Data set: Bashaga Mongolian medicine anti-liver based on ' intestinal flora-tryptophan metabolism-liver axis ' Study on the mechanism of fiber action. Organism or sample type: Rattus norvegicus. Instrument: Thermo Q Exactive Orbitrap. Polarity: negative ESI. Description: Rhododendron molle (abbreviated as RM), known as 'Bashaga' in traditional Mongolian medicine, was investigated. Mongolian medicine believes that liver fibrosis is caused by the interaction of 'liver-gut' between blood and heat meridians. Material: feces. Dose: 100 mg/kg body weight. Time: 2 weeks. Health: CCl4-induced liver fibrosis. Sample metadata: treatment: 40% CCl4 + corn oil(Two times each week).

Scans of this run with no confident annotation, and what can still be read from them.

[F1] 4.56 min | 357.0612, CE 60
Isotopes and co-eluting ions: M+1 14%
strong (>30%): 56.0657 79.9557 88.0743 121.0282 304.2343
Best ion formula, uncertain: C18H13O8-. This scan alone may not settle the call. Much of the strong signal is not assigned to this ion.

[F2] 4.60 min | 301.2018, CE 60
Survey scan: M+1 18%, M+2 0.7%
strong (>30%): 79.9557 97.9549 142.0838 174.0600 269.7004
Best ion formula, uncertain: C16H29O5-. Much of the strong signal is not assigned to this ion.

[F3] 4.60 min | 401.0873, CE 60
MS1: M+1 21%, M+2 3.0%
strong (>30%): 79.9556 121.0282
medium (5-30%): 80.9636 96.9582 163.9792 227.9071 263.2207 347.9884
Best ion formula, uncertain: C20H17O9-. This scan alone may not settle the call.

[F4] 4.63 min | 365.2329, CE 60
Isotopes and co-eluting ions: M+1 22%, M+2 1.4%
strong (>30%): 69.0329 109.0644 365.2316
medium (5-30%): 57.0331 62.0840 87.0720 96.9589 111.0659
Best ion formula, uncertain: C21H33O5-. This scan alone may not settle the call. Much of the strong signal is not assigned to this ion.

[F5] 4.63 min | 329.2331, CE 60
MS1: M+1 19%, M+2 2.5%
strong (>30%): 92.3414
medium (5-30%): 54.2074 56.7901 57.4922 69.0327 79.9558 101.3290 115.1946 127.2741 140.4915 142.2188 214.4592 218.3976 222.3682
Best ion formula, uncertain: C18H33O5-. This scan alone may not settle the call. Much of the strong signal is not assigned to this ion.

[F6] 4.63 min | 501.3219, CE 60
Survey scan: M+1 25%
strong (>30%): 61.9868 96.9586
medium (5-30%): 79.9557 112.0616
Best ion formula, uncertain: C30H45O6-. This scan alone may not settle the call. Much of the strong signal is not assigned to this ion.

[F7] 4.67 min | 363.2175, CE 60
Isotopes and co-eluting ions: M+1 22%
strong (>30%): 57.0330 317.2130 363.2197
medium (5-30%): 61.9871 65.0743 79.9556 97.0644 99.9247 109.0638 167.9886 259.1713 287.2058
Best ion formula, uncertain: C21H31O5-. Much of the strong signal is not assigned to this ion.

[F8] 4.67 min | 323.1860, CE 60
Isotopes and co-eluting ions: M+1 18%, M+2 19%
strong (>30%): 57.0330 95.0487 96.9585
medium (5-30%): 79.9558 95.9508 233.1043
Best ion formula, uncertain: C18H27O5-. This scan alone may not settle the call. Much of the strong signal is not assigned to this ion.

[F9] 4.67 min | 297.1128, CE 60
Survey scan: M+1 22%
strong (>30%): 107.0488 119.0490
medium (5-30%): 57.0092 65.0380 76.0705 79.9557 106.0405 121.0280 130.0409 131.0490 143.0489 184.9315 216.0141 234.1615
Tentatively Enterolactone, O=C1OCC(Cc2cccc(O)c2)C1Cc1cccc(O)c1 (C18H18O4, [M-H]-).

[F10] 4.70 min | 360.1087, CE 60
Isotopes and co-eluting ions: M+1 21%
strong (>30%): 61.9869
Best ion formula, uncertain: C18H18NO7-.

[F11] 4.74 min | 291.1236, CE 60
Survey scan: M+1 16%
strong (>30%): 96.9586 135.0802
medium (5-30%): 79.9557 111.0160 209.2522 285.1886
Best ion formula, uncertain: C16H19O5-. Much of the strong signal is not assigned to this ion.

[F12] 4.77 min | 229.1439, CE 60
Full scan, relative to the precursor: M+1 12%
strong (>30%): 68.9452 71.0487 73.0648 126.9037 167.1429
Best ion formula, uncertain: C12H21O4-. Much of the strong signal is not assigned to this ion.

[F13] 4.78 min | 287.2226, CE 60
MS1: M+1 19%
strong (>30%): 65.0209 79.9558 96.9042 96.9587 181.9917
Best ion formula, uncertain: C16H31O4-. Much of the strong signal is not assigned to this ion.

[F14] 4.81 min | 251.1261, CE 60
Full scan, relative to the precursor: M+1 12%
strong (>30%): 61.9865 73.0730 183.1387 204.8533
Best ion formula, uncertain: C12H20NaO4-. Another ion of the same compound would help confirm this. Much of the strong signal is not assigned to this ion.

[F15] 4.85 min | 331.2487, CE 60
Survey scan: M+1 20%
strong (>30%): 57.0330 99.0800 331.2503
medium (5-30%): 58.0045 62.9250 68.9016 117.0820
Ion formula C18H35O5-; adduct and structure open. This scan alone may not settle the call. Much of the strong signal is not assigned to this ion.
